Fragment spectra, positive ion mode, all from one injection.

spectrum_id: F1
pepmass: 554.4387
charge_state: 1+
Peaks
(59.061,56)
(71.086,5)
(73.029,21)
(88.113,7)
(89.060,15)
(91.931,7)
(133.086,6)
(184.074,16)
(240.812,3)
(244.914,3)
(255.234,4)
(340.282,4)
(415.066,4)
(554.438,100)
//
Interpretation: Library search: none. Formula: undetermined. Small ions: 89.060 C4H9O2+, 88.113 C5H14N+, 73.029 C3H5O2+, 71.086 C5H11+, 59.061 C2H7N2+. tR 5.9 min.

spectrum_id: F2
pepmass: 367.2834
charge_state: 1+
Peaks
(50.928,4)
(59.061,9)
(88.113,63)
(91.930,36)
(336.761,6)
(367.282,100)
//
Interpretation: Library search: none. Formula: undetermined. Small ions: 88.113 C5H14N+, 59.061 C2H7N2+. tR 5.9 min.

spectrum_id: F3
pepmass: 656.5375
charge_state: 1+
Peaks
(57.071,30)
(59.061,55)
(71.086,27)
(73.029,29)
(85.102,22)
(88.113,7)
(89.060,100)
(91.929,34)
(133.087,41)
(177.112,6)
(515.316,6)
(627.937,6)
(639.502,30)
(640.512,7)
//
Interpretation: Best ion formula, uncertain: C34H74NO10+. This scan alone may not settle the call. tR 5.9 min.
Fragment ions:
  m/z 57.071 C4H9+
  m/z 71.086 C5H11+
  m/z 73.029 C3H5O2+
  m/z 85.102 C6H13+
  m/z 639.502 C34H71O10+ (NH3 lost)
Ranked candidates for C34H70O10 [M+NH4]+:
  44% CCCCCCCCCCCCCCCCOCCOCCOCCOCCOCCOCCOCCOCCOCCO
  56% none of these

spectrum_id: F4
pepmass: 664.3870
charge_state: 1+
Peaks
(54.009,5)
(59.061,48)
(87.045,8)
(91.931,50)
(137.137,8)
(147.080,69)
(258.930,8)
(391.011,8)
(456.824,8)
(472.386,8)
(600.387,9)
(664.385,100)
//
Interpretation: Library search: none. Formula: undetermined. Small ions: 87.045 C4H7O2+, 59.061 C2H7N2+. tR 5.9 min.

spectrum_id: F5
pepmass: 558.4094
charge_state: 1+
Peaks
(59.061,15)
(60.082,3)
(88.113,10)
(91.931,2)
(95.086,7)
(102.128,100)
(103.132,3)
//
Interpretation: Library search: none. Formula: undetermined. Small ions: 102.128 C6H16N+, 95.086 C7H11+, 88.113 C5H14N+, 59.061 C2H7N2+. tR 5.9 min.

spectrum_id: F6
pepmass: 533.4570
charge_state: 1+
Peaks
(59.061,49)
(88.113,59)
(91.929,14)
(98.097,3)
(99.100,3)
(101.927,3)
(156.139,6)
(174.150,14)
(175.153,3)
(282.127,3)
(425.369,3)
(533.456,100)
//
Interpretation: Ion formula C32H62NaO4+; adduct and structure open. This ion alone may not settle the call. Some main peaks are unassigned, so the spectrum may be mixed. tR 5.9 min.

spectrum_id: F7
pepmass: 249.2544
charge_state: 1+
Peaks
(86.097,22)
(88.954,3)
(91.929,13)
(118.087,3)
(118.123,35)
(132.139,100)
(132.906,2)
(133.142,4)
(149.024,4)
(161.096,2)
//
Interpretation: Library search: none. Formula: undetermined. Small ions: 132.139 C7H18NO+, 118.123 C6H16NO+. tR 5.9 min.

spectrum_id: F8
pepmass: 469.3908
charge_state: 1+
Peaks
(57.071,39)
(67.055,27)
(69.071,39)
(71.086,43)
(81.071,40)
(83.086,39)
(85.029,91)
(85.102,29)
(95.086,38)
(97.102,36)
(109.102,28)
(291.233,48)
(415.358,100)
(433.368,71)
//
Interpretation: Best ion formula, uncertain: C28H53O5+. This scan alone may not settle the call. tR 6.0 min.
Fragment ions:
  m/z 57.071 C4H9+
  m/z 67.055 C5H7+
  m/z 69.071 C5H9+
  m/z 71.086 C5H11+
  m/z 81.071 C6H9+
  m/z 83.086 C6H11+
  m/z 85.029 C4H5O2+
  m/z 85.102 C6H13+
  m/z 95.086 C7H11+
  m/z 97.102 C7H13+
  m/z 109.102 C8H13+
  m/z 415.358 C28H47O2+ (3 H2O lost)
  m/z 433.368 C28H49O3+ (2 H2O lost)

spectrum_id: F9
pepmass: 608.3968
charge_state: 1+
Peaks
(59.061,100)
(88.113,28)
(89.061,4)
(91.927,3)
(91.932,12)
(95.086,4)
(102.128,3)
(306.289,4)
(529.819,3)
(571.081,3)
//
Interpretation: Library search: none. Formula: undetermined. Small ions: 88.113 C5H14N+, 59.061 C2H7N2+. tR 6.0 min.

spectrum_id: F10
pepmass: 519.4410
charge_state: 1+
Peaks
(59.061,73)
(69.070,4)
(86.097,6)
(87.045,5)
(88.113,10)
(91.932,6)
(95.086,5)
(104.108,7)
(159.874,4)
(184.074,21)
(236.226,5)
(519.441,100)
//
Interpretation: Best ion formula, uncertain: C31H60NaO4+. This ion alone may not settle the call. tR 6.0 min.

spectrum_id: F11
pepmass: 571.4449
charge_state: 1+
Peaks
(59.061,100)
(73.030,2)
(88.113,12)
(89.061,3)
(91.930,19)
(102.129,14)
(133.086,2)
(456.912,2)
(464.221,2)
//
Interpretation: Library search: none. Ranked ion formulas (unconfirmed): C35H59N2O4+ (71% of fragment height). Small ions: 102.129 C6H16N+, 88.113 C5H14N+, 59.061 C2H7N2+. tR 6.0 min.

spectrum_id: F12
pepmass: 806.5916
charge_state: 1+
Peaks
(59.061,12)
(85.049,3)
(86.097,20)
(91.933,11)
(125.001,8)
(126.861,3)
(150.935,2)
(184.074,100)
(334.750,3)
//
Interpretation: A weak lead: PC 35:1;O2, C43H84NO10P, [M+H]+. tR 6.0 min.
Fragment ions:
  m/z 86.097 C5H12N+
  m/z 125.001 C2H6O4P+

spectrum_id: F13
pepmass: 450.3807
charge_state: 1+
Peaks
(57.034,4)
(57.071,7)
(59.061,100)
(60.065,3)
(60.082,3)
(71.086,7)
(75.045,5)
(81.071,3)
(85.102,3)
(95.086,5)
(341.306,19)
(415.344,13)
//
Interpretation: Best ion formula, uncertain: C24H52NO6+. Some main peaks are unassigned, so the spectrum may be mixed. tR 6.1 min.

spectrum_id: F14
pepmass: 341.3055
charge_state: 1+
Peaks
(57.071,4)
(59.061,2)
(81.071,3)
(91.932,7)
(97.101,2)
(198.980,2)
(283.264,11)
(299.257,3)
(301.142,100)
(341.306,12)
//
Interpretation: Ion formula C21H41O3+; adduct and structure open. Some main peaks are unassigned, so the spectrum may be mixed. tR 6.1 min.

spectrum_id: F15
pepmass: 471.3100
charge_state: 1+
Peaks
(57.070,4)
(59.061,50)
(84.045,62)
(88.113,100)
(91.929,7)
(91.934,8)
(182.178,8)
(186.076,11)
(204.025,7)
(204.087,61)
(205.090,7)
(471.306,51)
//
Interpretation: Best ion formula, uncertain: C24H48KO6+. This ion alone may not settle the call. Some main peaks are unassigned, so the spectrum may be mixed. tR 6.1 min.

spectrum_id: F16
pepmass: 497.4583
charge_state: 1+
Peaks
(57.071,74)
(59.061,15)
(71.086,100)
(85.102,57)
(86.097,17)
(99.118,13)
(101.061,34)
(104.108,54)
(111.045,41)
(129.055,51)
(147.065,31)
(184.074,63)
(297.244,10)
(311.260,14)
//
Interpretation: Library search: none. Formula: undetermined. Small ions: 104.108 C5H14NO+, 99.118 C7H15+, 86.097 C5H12N+, 85.102 C6H13+, 71.086 C5H11+, 59.061 C2H7N2+, 57.071 C4H9+. tR 6.1 min.

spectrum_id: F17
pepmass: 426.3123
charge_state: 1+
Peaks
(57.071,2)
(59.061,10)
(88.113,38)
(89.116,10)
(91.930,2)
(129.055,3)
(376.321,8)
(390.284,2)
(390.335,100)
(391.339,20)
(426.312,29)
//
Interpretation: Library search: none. Formula: undetermined. Losses from the precursor: HCl to 390.335. Small ions: 88.113 C5H14N+, 59.061 C2H7N2+. tR 6.1 min.

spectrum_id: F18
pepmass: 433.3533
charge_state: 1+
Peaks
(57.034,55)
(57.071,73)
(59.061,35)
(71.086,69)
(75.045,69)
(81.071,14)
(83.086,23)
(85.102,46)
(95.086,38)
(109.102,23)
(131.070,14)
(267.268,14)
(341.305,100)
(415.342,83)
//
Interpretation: Tentatively 3-(2,3-Dihydroxypropoxy)-2-hydroxypropyl stearate, CCCCCCCCCCCCCCCCCC(=O)OCC(O)COCC(O)CO or a related isomer (C24H48O6, [M+H]+). tR 6.1 min.
Fragment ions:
  m/z 57.034 C3H5O+
  m/z 57.071 C4H9+
  m/z 71.086 C5H11+
  m/z 75.045 C3H7O2+
  m/z 81.071 C6H9+
  m/z 83.086 C6H11+
  m/z 85.102 C6H13+
  m/z 95.086 C7H11+
  m/z 109.102 C8H13+
  m/z 131.070 C6H11O3+
  m/z 267.268 C18H35O+ (C6H14O5 lost)
  m/z 341.305 C21H41O3+ (C3H8O3 lost)
  m/z 415.342 C24H47O5+ (H2O lost)
Ranked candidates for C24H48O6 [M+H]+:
  57% 3-(2,3-Dihydroxypropoxy)-2-hydroxypropyl stearate, CCCCCCCCCCCCCCCCCC(=O)OCC(O)COCC(O)CO
  7% [2-(2,3-dihydroxypropoxy)-3-hydroxypropyl] octadecanoate, CCCCCCCCCCCCCCCCCC(=O)OCC(CO)OCC(O)CO
  6% CCCCCCCCCCCCCCCCCC(=O)OC(CO)COCC(O)CO
  3% CC(C)CCCCCCCCCCCCCCC(=O)OCC(O)COCC(O)CO
  27% none of these

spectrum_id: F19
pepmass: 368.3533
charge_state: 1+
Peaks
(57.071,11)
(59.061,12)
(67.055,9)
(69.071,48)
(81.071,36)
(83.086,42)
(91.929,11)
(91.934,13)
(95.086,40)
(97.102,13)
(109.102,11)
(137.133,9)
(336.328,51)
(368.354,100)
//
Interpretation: Ion C23H46NO2+, likely [M+H]+ of C23H45NO2; structure open. This scan alone may not settle the call. tR 6.1 min.
Fragment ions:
  m/z 57.071 C4H9+
  m/z 67.055 C5H7+
  m/z 69.071 C5H9+
  m/z 81.071 C6H9+
  m/z 83.086 C6H11+
  m/z 95.086 C7H11+
  m/z 97.102 C7H13+
  m/z 109.102 C8H13+
  m/z 137.133 C10H17+
  m/z 336.328 C22H42NO+ (CH4O lost)
  m/z 368.354 C23H46NO2+ (precursor)

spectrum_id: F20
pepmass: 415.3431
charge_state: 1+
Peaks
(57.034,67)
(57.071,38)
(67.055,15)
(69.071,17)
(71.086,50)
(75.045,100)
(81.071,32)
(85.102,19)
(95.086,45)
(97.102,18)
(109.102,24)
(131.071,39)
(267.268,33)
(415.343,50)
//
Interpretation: Ion C24H47O5+, likely [M+H]+ of C24H46O5; structure open. tR 6.1 min.
Fragment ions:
  m/z 57.034 C3H5O+
  m/z 57.071 C4H9+
  m/z 67.055 C5H7+
  m/z 69.071 C5H9+
  m/z 71.086 C5H11+
  m/z 75.045 C3H7O2+
  m/z 81.071 C6H9+
  m/z 85.102 C6H13+
  m/z 95.086 C7H11+
  m/z 97.102 C7H13+
  m/z 109.102 C8H13+
  m/z 131.071 C6H11O3+
  m/z 267.268 C18H35O+ (C6H12O4 lost)
  m/z 415.343 C24H47O5+ (precursor)
Ranked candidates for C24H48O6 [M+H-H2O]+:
  11% 3-(2,3-Dihydroxypropoxy)-2-hydroxypropyl stearate, CCCCCCCCCCCCCCCCCC(=O)OCC(O)COCC(O)CO
  3% [2-(2,3-dihydroxypropoxy)-3-hydroxypropyl] octadecanoate, CCCCCCCCCCCCCCCCCC(=O)OCC(CO)OCC(O)CO
  86% none of these

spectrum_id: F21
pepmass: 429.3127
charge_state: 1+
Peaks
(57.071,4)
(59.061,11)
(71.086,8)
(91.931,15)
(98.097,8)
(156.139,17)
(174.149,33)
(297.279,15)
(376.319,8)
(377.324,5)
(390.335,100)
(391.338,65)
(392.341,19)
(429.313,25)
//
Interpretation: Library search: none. Formula: undetermined. Small ions: 98.097 C6H12N+, 71.086 C5H11+, 59.061 C2H7N2+. tR 6.1 min.

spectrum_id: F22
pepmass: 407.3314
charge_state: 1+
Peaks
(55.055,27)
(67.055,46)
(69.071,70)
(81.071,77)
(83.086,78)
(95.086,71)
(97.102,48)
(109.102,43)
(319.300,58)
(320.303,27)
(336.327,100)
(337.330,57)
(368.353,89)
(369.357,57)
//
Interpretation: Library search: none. Formula: undetermined. Small ions: 109.102 C8H13+, 97.102 C7H13+, 95.086 C7H11+, 83.086 C6H11+, 81.071 C6H9+, 69.071 C5H9+, 67.055 C5H7+, 55.055 C4H7+. tR 6.1 min.

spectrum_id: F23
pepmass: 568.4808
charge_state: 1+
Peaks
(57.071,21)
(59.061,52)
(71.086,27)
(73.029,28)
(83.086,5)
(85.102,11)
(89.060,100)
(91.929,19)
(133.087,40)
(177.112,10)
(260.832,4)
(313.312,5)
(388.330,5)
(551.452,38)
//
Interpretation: Tentatively CCCCCCCCCCCCCCCCOCCOCCOCCOCCOCCOCCOCCO or a related isomer (C30H62O8, [M+NH4]+). tR 6.2 min.
Fragment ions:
  m/z 57.071 C4H9+
  m/z 71.086 C5H11+
  m/z 73.029 C3H5O2+
  m/z 83.086 C6H11+
  m/z 85.102 C6H13+
  m/z 551.452 C30H63O8+ (NH3 lost)
Ranked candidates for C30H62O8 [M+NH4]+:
  60% CCCCCCCCCCCCCCCCOCCOCCOCCOCCOCCOCCOCCO
  40% none of these

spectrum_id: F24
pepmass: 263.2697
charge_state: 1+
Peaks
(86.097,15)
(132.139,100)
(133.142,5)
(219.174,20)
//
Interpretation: Best ion formula, uncertain: C14H35N2O2+. tR 6.2 min.
Fragment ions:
  m/z 86.097 C5H12N+ (C9H23NO2 lost)
  m/z 132.139 C7H18NO+ (C7H17NO lost)

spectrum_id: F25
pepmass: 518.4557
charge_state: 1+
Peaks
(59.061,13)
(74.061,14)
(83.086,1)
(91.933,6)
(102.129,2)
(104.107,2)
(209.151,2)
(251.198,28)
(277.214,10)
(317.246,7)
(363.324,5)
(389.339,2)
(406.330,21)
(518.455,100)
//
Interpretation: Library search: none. Formula: undetermined. Small ions: 104.107 C5H14NO+, 102.129 C6H16N+, 83.086 C6H11+, 74.061 C3H8NO+, 59.061 C2H7N2+. tR 6.2 min.

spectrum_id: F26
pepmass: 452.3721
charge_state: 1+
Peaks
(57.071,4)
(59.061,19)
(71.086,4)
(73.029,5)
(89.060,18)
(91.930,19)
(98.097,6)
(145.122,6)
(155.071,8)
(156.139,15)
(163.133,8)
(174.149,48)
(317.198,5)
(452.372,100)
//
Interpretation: Ion C25H51NNaO4+, likely [M+Na]+ of C25H51NO4; structure open. This ion alone may not settle the call. tR 6.2 min.
Fragment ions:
  m/z 57.071 C4H9+
  m/z 71.086 C5H11+
  m/z 73.029 C3H5O2+
  m/z 98.097 C6H12N+
  m/z 145.122 C8H17O2+
  m/z 155.071 C8H11O3+
  m/z 156.139 C9H18NO+
  m/z 163.133 C8H19O3+
  m/z 174.149 C9H20NO2+
  m/z 452.372 C25H51NNaO4+ (precursor)

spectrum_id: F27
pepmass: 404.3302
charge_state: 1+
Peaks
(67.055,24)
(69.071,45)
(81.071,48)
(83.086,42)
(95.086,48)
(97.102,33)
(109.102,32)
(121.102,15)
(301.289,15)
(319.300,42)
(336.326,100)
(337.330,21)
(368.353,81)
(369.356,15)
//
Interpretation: Best ion formula, uncertain: C23H47ClNO2+. tR 6.2 min.
Fragment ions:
  m/z 67.055 C5H7+
  m/z 69.071 C5H9+
  m/z 81.071 C6H9+
  m/z 83.086 C6H11+
  m/z 95.086 C7H11+
  m/z 97.102 C7H13+
  m/z 109.102 C8H13+
  m/z 121.102 C9H13+
  m/z 336.326 C22H42NO+ (CH5ClO lost)
  m/z 368.353 C23H46NO2+ (HCl lost)

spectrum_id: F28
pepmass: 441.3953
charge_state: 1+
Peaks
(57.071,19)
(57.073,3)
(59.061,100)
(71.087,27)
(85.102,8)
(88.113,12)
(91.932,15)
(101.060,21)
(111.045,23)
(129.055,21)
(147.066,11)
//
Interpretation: Ion C27H53O4+, likely [M+H]+ of C27H52O4; structure open. Some main peaks are unassigned, so the spectrum may be mixed. tR 6.3 min.

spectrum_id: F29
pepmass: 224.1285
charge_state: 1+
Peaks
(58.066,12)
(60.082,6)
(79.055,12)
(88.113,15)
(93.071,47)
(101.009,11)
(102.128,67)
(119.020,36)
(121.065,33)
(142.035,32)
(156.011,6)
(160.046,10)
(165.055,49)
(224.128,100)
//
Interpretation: Ion formula C12H18NO3+; adduct and structure open. tR 6.3 min.
Fragment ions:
  m/z 58.066 C3H8N+ (C9H10O3 lost)
  m/z 60.082 C3H10N+ (C9H8O3 lost)
  m/z 79.055 C6H7+ (C6H11NO3 lost)
  m/z 88.113 C5H14N+ (C7H4O3 lost)
  m/z 93.071 C7H9+ (C5H9NO3 lost)
  m/z 121.065 C8H9O+ (C4H9NO2 lost)
  m/z 165.055 C9H9O3+ (C3H9N lost)
  m/z 224.128 C12H18NO3+ (precursor)

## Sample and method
Organism: Homo sapiens
Acquired on: Q-Exactive
Preparation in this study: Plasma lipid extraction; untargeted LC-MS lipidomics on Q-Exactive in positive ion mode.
Material: plasma
Clinical group: normal control
Method: positive mode LC-MS, Q-Exactive
Study: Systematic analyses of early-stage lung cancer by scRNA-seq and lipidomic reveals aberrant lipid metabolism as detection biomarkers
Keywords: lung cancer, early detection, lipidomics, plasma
